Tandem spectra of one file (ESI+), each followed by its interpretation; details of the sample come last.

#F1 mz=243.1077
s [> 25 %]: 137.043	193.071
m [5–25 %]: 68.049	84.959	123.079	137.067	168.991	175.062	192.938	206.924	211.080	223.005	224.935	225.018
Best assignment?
Tentative composition C9H15N4O4+. A better scan would help confirm this. RT = 10.6 min.
Fragment ions: 193.071 = C8H9N4O2+ | 175.062 = C8H7N4O+ | 68.049 = C4H6N+

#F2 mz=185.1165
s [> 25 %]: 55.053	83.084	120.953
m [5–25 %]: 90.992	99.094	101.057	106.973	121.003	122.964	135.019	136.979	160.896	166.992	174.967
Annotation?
The ion is C10H17O3+. A better scan would help confirm this. Some main peaks are unassigned, so the spectrum may be mixed. RT = 10.6 min

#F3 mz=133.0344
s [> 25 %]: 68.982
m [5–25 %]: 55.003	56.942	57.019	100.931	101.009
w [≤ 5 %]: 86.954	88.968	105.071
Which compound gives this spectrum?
Likely magnesium adduct ion: MgC3H9O4+. RT = 10.7 min

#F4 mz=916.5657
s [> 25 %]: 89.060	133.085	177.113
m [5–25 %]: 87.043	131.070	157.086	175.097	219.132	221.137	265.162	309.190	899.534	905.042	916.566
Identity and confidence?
Likely OCCOCCOCCOCCOCCOCCOCCOCCOCCOCCOCCOCCOCCOCCOCCOCCOCCOCCOCCOCCO (C40H82O21, [M+NH4]+). Class: Organooxygen compounds. RT = 10.8 min.
Fragment ions: 916.566 = C40H86NO21+ precursor | 899.534 = C40H83O21+ | 309.190 = C14H29O7+ (piece *CCOCCOCCOCCOCCOCCOCCO) | 265.162 = C12H25O6+ (piece *CCOCCOCCOCCOCCOCCO) | 221.137 = C10H21O5+ (piece *CCOCCOCCOCCOCCO) | 177.113 = C8H17O4+ (piece *CCOCCOCCOCCO) | 175.097 = C8H15O4+ | 157.086 = C8H13O3+ | 133.085 = C6H13O3+ (piece *CCOCCOCCO) | 131.070 = C6H11O3+ | 89.060 = C4H9O2+ (piece *CCOCCO) | 87.043 = C4H7O2+
Possible structures for C40H82O21 [M+NH4]+ (probability): 0.73 OCCOCCOCCOCCOCCOCCOCCOCCOCCOCCOCCOCCOCCOCCOCCOCCOCCOCCOCCOCCO | 0.27 not listed

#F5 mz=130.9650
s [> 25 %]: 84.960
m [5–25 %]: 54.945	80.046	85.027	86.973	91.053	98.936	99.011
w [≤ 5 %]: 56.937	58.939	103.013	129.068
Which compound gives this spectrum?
Likely inorganic or metal-containing ion. RT = 10.8 min

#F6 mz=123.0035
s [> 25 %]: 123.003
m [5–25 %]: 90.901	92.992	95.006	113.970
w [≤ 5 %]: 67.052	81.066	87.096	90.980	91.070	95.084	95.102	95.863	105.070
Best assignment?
Likely inorganic or metal-containing ion. A better scan would help confirm this. RT = 10.9 min

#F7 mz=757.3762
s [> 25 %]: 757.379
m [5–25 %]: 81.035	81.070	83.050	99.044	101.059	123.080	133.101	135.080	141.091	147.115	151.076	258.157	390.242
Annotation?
Formula candidates: C39H58NaO13+ (score 0.15, explains 91%). RT = 10.9 min

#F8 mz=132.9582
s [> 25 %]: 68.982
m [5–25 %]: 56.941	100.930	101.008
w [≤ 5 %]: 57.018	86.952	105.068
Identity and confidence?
Likely inorganic or metal-containing ion. RT = 10.9 min

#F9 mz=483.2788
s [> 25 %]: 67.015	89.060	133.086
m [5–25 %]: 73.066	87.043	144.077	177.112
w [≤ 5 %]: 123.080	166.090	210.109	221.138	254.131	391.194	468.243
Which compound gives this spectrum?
No annotation. RT = 10.9 min

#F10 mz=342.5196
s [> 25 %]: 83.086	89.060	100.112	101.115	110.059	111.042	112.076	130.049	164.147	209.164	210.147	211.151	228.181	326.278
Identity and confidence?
No annotation. RT = 11.1 min

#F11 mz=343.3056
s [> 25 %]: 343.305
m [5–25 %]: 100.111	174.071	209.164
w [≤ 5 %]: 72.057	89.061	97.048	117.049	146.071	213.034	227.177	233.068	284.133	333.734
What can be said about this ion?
The ion is C18H39N4O2+. A better scan would help confirm this. RT = 11.1 min

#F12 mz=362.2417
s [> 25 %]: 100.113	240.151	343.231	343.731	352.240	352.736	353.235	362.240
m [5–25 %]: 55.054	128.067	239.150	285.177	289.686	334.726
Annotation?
Unknown. RT = 11.1 min

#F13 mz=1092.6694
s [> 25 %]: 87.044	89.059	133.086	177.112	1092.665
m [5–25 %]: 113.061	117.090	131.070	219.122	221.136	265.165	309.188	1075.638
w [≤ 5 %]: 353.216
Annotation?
[M+NH4]+ of C48H98O25; best candidate, uncertain: OCCOCCOCCOCCOCCOCCOCCOCCOCCOCCOCCOCCOCCOCCOCCOCCOCCOCCOCCOCCOCCOCCOCCOCCO. RT = 11.3 min.
Fragment ions: 1092.665 = C48H102NO25+ precursor | 1075.638 = C48H99O25+ | 353.216 = C16H33O8+ | 309.188 = C14H29O7+ | 265.165 = C12H25O6+ | 221.136 = C10H21O5+ | 219.122 = C10H19O5+ | 177.112 = C8H17O4+ | 133.086 = C6H13O3+ | 131.070 = C6H11O3+ | 117.090 = C6H13O2+ | 89.059 = C4H9O2+ | 87.044 = C4H7O2+
Possible structures for C48H98O25 [M+NH4]+ (probability): 0.68 OCCOCCOCCOCCOCCOCCOCCOCCOCCOCCOCCOCCOCCOCCOCCOCCOCCOCCOCCOCCOCCOCCOCCOCCO | 0.32 not listed

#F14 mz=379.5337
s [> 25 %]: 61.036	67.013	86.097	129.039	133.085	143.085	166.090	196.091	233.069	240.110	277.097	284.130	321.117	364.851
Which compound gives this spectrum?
No confident match or formula. RT = 11.4 min

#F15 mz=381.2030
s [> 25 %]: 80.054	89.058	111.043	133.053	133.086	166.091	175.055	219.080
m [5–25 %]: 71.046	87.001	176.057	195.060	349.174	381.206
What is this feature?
Precursor loses CH4O to 349.174. RT = 11.4 min

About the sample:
Mass spectrometer: 6545 Q-TOF LC/MS
Run type: pooled QC
Study: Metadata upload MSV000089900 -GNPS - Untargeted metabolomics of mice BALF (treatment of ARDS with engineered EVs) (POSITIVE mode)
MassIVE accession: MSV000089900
